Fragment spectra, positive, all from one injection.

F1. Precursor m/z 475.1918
61.0285: 14 C2H5O2+ | 69.0334: 20 C4H5O+ | 85.0285: 100 C4H5O2+ | 86.9439: 12 | 97.0285: 29 C5H5O2+ | 214.0451: 14 | 220.0237: 22 C10H6NO5+
Call: [M+NH4]+ of C20H27NO11; a weak lead is amygdalin, N#CC(OC1OC(COC2OC(CO)C(O)C(O)C2O)C(O)C(O)C1O)c1ccccc1 or something close to it. Class: Organooxygen compounds.
Ranked candidates for C20H27NO11 [M+NH4]+: 62% amygdalin, N#CC(OC1OC(COC2OC(CO)C(O)C(O)C2O)C(O)C(O)C1O)c1ccccc1; 6% Eucalyptosin A, N#CC(OC1OC(CO)C(O)C(O)C1OC1OC(CO)C(O)C(O)C1O)c1ccccc1; 32% something else

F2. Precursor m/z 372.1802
128.8457: 6 | 220.0250: 13 | 221.0542: 7 | 267.1016: 49 C17H15O3+ | 270.0889: 14 C16H14O4+• | 282.1253: 100 C18H18O3+• | 283.0952: 29 | 284.1042: 12 C17H16O4+• | 285.1124: 62 C17H17O4+ | 295.0962: 31 C18H15O4+ | 298.1208: 13 | 310.1163: 12 | 311.0896: 27 | 341.1368: 23 | 342.1324: 10 C19H20NO5+
Call: [M+H]+ of C21H25NO5, probably Demecolcine, CNC1CCc2cc(OC)c(OC)c(OC)c2-c2ccc(OC)c(=O)cc21. Class: Tropones.
Ranked candidates for C21H25NO5 [M+H]+: 86% Demecolcine, CNC1CCc2cc(OC)c(OC)c(OC)c2-c2ccc(OC)c(=O)cc21; 14% something else

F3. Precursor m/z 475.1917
69.0336: 4 C4H5O+ | 85.0283: 100 C4H5O2+ | 91.0389: 8 C3H7O3+ | 97.0281: 24 C5H5O2+ | 109.0281: 5 C6H5O2+ | 127.0388: 37 C6H7O3+ | 145.0493: 74 C6H9O4+ | 163.0596: 7 C6H11O5+ | 188.0242: 9 | 270.0892: 12 | 288.0990: 9 | 302.0791: 13 | 314.0793: 75 C17H14O6+• | 328.0962: 4
Call: [M+NH4]+ of C20H27NO11; a weak lead is amygdalin, N#CC(OC1OC(COC2OC(CO)C(O)C(O)C2O)C(O)C(O)C1O)c1ccccc1 or something close to it. Class: Organooxygen compounds.
Ranked candidates for C20H27NO11 [M+NH4]+: 63% amygdalin, N#CC(OC1OC(COC2OC(CO)C(O)C(O)C2O)C(O)C(O)C1O)c1ccccc1; 8% Eucalyptosin A, N#CC(OC1OC(CO)C(O)C(O)C1OC1OC(CO)C(O)C(O)C1O)c1ccccc1; 5% N#CC(OC1OC(CO)C(O)C(OC2OC(CO)C(O)C(O)C2O)C1O)c1ccccc1; 4% N#CC(OC1OC(CO)C(OC2OC(CO)C(O)C(O)C2O)C(O)C1O)c1ccccc1; 20% something else

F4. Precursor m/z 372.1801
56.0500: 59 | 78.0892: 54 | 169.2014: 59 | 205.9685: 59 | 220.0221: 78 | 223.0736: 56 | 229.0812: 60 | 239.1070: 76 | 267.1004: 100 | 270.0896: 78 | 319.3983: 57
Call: Ion C21H26NO5+, likely [M+H]+ of C21H25NO5; structure open.

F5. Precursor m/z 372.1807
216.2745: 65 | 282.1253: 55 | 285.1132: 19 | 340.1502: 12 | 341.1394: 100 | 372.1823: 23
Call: The ion is C21H26NO5+. This scan alone may not settle the call.

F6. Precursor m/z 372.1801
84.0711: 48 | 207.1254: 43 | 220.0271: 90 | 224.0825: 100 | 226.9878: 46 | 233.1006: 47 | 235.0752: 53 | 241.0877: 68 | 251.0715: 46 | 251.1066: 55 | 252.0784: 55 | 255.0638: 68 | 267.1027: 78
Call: Ion C21H26NO5+, likely [M+H]+ of C21H25NO5; structure open.

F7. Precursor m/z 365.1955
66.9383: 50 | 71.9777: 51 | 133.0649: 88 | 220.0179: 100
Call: Best ion formula, uncertain: C20H29O6+. Much of the strong signal is not assigned to this ion.

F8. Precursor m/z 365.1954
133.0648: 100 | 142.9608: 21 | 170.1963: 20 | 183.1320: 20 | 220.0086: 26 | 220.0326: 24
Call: Best ion formula, uncertain: C20H29O6+. Much of the strong signal is not assigned to this ion.

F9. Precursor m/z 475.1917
85.0284: 100 C4H5O2+ | 97.0286: 19 C5H5O2+ | 127.0388: 20 C6H7O3+ | 145.0497: 67 C6H9O4+ | 165.2124: 15 | 245.2106: 14 | 314.0792: 27 C17H14O6+•
Call: [M+NH4]+ of C20H27NO11; a weak lead is amygdalin, N#CC(OC1OC(COC2OC(CO)C(O)C(O)C2O)C(O)C(O)C1O)c1ccccc1 or something close to it. Class: Organooxygen compounds.
Ranked candidates for C20H27NO11 [M+NH4]+: 62% amygdalin, N#CC(OC1OC(COC2OC(CO)C(O)C(O)C2O)C(O)C(O)C1O)c1ccccc1; 8% Eucalyptosin A, N#CC(OC1OC(CO)C(O)C(O)C1OC1OC(CO)C(O)C(O)C1O)c1ccccc1; 5% N#CC(OC1OC(CO)C(O)C(OC2OC(CO)C(O)C(O)C2O)C1O)c1ccccc1; 4% N#CC(OC1OC(CO)C(OC2OC(CO)C(O)C(O)C2O)C(O)C1O)c1ccccc1; 21% something else

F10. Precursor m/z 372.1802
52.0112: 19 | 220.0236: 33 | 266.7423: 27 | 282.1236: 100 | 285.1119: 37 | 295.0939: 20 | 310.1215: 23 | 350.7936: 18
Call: The ion is C21H26NO5+.

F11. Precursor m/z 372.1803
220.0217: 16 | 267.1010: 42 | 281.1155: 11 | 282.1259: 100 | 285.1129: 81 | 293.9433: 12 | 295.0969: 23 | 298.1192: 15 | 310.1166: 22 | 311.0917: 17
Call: The ion is C21H26NO5+.

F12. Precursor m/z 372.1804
220.0268: 32 | 282.1240: 100 C18H18O3+• | 285.1115: 63 C17H17O4+ | 298.1179: 21 | 341.1364: 31 | 352.8450: 22
Call: The ion is C21H26NO5+. This scan alone may not settle the call.

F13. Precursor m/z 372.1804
58.0654: 15 C3H8N+ | 74.9810: 14 | 282.1242: 95 C18H18O3+• | 285.1119: 51 C17H17O4+ | 298.1156: 15 | 340.1433: 13 | 341.1393: 100
Call: The ion is C21H26NO5+.

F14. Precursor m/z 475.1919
85.0285: 100 C4H5O2+ | 112.1176: 17 | 220.0292: 37 C3H10NO10+ | 250.8069: 16 | 348.1151: 17 C13H20N2O9+• | 440.7671: 15
Call: Best ion formula, uncertain: C20H31N2O11+.
Ranked candidates for C20H27NO11 [M+NH4]+: 30% amygdalin, N#CC(OC1OC(COC2OC(CO)C(O)C(O)C2O)C(O)C(O)C1O)c1ccccc1; 70% something else

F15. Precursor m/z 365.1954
79.0543: 84 C6H7+ | 105.0698: 100 C8H9+ | 133.0644: 88 C9H9O+ | 134.1572: 48
Call: Ion C20H29O6+, likely [M+H]+ of C20H28O6; structure open.

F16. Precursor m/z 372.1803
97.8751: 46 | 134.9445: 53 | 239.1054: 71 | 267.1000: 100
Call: The ion is C21H26NO5+. This scan alone may not settle the call.

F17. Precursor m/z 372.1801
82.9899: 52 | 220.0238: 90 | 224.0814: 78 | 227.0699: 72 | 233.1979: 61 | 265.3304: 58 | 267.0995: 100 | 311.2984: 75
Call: Ion C21H26NO5+, likely [M+H]+ of C21H25NO5; structure open.

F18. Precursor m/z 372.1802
113.8406: 12 | 129.9904: 14 C4H2O5+• | 220.0130: 14 | 220.0355: 14 | 267.1027: 15 | 281.1310: 11 | 282.1251: 100 C18H18O3+• | 283.0970: 16 C17H15O4+ | 284.1090: 15 | 285.1124: 49 C17H17O4+ | 295.0954: 13 C18H15O4+ | 311.0906: 17 | 332.1159: 12 | 342.1336: 13 C19H20NO5+
Call: [M+H]+ of C21H25NO5, probably Demecolcine, CNC1CCc2cc(OC)c(OC)c(OC)c2-c2ccc(OC)c(=O)cc21. Class: Tropones.
Ranked candidates for C21H25NO5 [M+H]+: 81% Demecolcine, CNC1CCc2cc(OC)c(OC)c(OC)c2-c2ccc(OC)c(=O)cc21; 19% something else

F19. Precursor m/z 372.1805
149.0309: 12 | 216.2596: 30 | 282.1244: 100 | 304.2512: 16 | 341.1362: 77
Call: The ion is C21H26NO5+. This scan alone may not settle the call.

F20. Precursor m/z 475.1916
69.0335: 6 C4H5O+ | 85.0284: 100 C4H5O2+ | 91.0389: 10 C3H7O3+ | 97.0284: 23 C5H5O2+ | 109.0284: 6 C6H5O2+ | 127.0389: 33 C6H7O3+ | 145.0495: 67 C6H9O4+ | 163.0597: 12 C6H11O5+ | 270.0916: 8 | 288.0999: 7 | 302.0799: 10 | 314.0793: 40
Call: [M+NH4]+ of C20H27NO11; a weak lead is amygdalin, N#CC(OC1OC(COC2OC(CO)C(O)C(O)C2O)C(O)C(O)C1O)c1ccccc1 or something close to it. Class: Organooxygen compounds.
Ranked candidates for C20H27NO11 [M+NH4]+: 63% amygdalin, N#CC(OC1OC(COC2OC(CO)C(O)C(O)C2O)C(O)C(O)C1O)c1ccccc1; 8% Eucalyptosin A, N#CC(OC1OC(CO)C(O)C(O)C1OC1OC(CO)C(O)C(O)C1O)c1ccccc1; 5% N#CC(OC1OC(CO)C(O)C(OC2OC(CO)C(O)C(O)C2O)C1O)c1ccccc1; 4% N#CC(OC1OC(CO)C(OC2OC(CO)C(O)C(O)C2O)C(O)C1O)c1ccccc1; 20% something else

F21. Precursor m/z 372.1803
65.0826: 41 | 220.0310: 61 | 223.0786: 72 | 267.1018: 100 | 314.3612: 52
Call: Best ion formula, uncertain: C21H26NO5+. Much of the strong signal is not assigned to this ion.

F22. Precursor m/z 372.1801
206.8827: 7 | 216.2707: 38 | 243.9159: 8 | 278.0938: 8 | 282.1247: 100 C18H18O3+• | 285.1118: 53 C17H17O4+ | 298.1200: 15 C18H18O4+• | 304.2611: 8 | 310.1201: 32 C19H18O4+• | 312.1583: 13 C19H22NO3+ | 313.1082: 15 | 313.1438: 11 C19H21O4+ | 315.1218: 9 C18H19O5+ | 326.1153: 10 | 340.1560: 10 | 341.1369: 67 | 354.3748: 8 | 372.1818: 11 C21H26NO5+ precursor
Call: [M+H]+ of C21H25NO5, probably Demecolcine, CNC1CCc2cc(OC)c(OC)c(OC)c2-c2ccc(OC)c(=O)cc21. Class: Tropones.
Ranked candidates for C21H25NO5 [M+H]+: 81% Demecolcine, CNC1CCc2cc(OC)c(OC)c(OC)c2-c2ccc(OC)c(=O)cc21; 19% something else

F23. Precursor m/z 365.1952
50.9702: 16 | 51.0233: 15 C4H3+ | 55.0178: 17 C3H3O+ | 79.0543: 29 C6H7+ | 81.0698: 23 C6H9+ | 105.0697: 100 C8H9+ | 109.1007: 21 C8H13+ | 119.0846: 18 C9H11+ | 129.0698: 20 C10H9+ | 133.0645: 100 C9H9O+ | 155.0860: 19 C12H11+ | 167.8294: 18 | 220.0131: 36 | 225.2157: 15 | 353.7694: 15
Call: Ion C20H29O6+, likely [M+H]+ of C20H28O6; structure open.

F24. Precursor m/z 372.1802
141.9158: 14 | 161.1110: 15 | 267.1010: 75 C17H15O3+ | 282.1263: 100 | 283.0963: 16 C17H15O4+ | 285.1123: 79 C17H17O4+ | 295.0961: 22 C18H15O4+ | 310.1170: 16 | 311.0906: 22 | 341.1331: 15
Call: The ion is C21H26NO5+. Class: Tropones.

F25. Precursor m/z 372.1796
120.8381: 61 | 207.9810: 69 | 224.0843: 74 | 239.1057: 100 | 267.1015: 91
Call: The ion is C21H26NO5+. This scan alone may not settle the call.
